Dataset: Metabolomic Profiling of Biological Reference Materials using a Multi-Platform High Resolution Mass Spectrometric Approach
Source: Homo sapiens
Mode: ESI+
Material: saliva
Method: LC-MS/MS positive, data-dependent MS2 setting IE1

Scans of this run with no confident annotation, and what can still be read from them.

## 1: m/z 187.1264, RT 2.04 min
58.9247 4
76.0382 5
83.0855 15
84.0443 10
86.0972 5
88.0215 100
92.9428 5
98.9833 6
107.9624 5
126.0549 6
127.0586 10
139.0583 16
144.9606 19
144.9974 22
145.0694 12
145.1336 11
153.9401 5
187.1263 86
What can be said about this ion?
Best ion formula, uncertain: C9H19N2S+. The call may need more than this one scan.
Structure candidates for C9H18N2S [M+H]+, most likely first: 3-cyclohexyl-1,1-dimethylthiourea, CN(C)C(=S)NC1CCCCC1, p=0.51 | none of these, p=0.49

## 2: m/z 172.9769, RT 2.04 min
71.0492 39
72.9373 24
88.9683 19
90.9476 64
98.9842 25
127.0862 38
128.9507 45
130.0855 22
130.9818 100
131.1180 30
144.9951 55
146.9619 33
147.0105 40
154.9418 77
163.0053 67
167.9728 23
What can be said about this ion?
No confident match or formula.

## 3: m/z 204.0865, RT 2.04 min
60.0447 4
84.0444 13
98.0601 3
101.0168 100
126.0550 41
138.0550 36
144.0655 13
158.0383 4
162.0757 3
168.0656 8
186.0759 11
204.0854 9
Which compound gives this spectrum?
Losses from the precursor: H2O to 186.0759, C2H4O2 to 144.0655. Main product ions: 144.0655 C6H10NO3+, 138.0550 C7H8NO2+, 126.0550 C6H8NO2+, 84.0444 C4H6NO+. Composition C8H14NO5+; not identified further. Class: Organooxygen compounds.

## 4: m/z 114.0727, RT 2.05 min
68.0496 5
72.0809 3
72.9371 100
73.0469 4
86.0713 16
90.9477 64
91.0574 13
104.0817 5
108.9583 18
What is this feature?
Not annotated.

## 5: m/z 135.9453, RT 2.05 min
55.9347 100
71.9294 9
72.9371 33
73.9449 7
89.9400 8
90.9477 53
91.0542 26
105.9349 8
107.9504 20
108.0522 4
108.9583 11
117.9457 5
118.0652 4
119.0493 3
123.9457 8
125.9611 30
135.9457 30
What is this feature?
Reads as inorganic or metal-containing ion.

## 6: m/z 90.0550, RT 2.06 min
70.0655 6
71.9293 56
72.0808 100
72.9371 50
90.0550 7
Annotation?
Best ion formula, uncertain: C3H8NO2+. Much of the strong signal is not assigned to this ion.

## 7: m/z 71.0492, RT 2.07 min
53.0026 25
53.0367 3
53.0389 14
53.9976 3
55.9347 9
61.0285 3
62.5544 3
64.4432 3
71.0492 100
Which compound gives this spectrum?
Losses from the precursor: H2O to 53.0389. Best ion formula, uncertain: C4H7O+. This scan alone may not settle the call.

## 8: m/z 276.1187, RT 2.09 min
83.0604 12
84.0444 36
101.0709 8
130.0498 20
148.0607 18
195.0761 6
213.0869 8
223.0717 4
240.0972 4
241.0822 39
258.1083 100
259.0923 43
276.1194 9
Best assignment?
Losses from the precursor: NH3 to 259.0923, H2O to 258.1083, H2O + NH3 to 241.0822. Fragments: 259.0923 C10H15N2O6+, 258.1083 C10H16N3O5+. Tentatively Gln-Glu, NC(=O)CCC(N)C(=O)NC(CCC(=O)O)C(=O)O or a related isomer (C10H17N3O6, [M+H]+). Class: Carboxylic acids and derivatives.
Structure candidates for C10H17N3O6 [M+H]+, most likely first: Gln-Glu, NC(=O)CCC(N)C(=O)NC(CCC(=O)O)C(=O)O, p=0.54 | none of these, p=0.46

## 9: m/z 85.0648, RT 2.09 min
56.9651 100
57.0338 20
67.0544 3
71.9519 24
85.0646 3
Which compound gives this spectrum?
Losses from the precursor: C2H4 to 57.0338. C5H9O+; most likely C5H8O as [M+H]+. No structure assigned.

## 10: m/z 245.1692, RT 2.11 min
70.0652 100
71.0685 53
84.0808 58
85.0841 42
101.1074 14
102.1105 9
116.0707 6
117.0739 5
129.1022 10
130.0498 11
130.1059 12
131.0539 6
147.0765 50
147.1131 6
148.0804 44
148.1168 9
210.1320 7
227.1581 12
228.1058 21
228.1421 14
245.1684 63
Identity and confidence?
Losses from the precursor: NH3 to 228.1421, H2O to 227.1581. Fragments with one fitting formula: 129.1022 C6H13N2O+, 101.1074 C5H13N2+, 84.0808 C5H10N+, 70.0652 C4H8N+. Often a marker: 84.0808 (lysine or pipecolate immonium), 70.0652 (proline immonium); isomers are possible.

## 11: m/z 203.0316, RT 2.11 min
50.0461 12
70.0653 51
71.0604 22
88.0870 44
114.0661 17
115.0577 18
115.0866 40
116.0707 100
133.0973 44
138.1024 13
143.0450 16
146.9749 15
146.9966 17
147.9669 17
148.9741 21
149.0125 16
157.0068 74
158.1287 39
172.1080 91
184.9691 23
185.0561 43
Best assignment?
Fragments with one fitting formula: 143.0450 C5H7N2O3+, 114.0661 C4H8N3O+, 71.0604 C3H7N2+, 70.0653 C4H8N+. Often a marker: 70.0653 (proline immonium); isomers are possible.

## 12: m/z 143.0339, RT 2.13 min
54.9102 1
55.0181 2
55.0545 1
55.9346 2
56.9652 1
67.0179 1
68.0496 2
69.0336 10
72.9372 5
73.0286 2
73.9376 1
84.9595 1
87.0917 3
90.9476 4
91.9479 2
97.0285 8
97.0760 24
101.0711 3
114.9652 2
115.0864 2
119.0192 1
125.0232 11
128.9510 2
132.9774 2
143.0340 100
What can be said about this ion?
Losses from the precursor: H2O to 125.0232, CH2O2 to 97.0285, C2H2O3 to 69.0336. Peaks explained: 125.0232 C6H5O3+, 97.0285 C5H5O2+, 69.0336 C4H5O+. C6H7O4+; most likely C6H6O4 as [M+H]+. No structure assigned.

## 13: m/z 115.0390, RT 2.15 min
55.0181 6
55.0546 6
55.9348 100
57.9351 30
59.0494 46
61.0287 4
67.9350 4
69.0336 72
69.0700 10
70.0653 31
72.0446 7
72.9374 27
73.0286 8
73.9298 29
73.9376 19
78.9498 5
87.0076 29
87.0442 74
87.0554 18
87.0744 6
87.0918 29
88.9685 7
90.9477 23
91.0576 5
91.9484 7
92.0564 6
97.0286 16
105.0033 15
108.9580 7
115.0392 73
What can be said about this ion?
Losses from the precursor: H2O to 97.0286, CO to 87.0442, C2H4 to 87.0076, CH2O2 to 69.0336. Fragments with one fitting formula: 97.0286 C5H5O2+, 87.0442 C4H7O2+, 87.0076 C3H3O3+, 69.0336 C4H5O+, 59.0494 C3H7O+.

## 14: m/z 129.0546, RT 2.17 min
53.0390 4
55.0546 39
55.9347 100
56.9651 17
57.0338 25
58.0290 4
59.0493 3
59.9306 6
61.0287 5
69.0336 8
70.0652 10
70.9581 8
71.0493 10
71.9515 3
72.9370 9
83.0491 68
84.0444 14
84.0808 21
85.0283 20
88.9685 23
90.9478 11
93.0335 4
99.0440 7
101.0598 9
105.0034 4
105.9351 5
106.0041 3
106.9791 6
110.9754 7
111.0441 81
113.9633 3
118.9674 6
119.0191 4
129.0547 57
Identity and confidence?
Losses from the precursor: H2O to 111.0441, CH2O2 to 83.0491, C2H2O3 to 55.0546. Fragments with one fitting formula: 111.0441 C6H7O2+, 85.0283 C4H5O2+, 83.0491 C5H7O+, 57.0338 C3H5O+, 55.0546 C4H7+.

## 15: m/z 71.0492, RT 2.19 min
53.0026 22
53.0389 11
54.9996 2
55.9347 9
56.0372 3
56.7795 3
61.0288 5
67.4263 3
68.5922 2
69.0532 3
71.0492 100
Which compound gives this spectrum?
Losses from the precursor: H2O to 53.0389. Best ion formula, uncertain: C4H7O+.

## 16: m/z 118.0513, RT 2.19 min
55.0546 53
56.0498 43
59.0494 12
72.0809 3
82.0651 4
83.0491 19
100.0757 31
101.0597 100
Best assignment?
Fragments with one fitting formula: 59.0494 C3H7O+, 56.0498 C3H6N+, 55.0546 C4H7+.
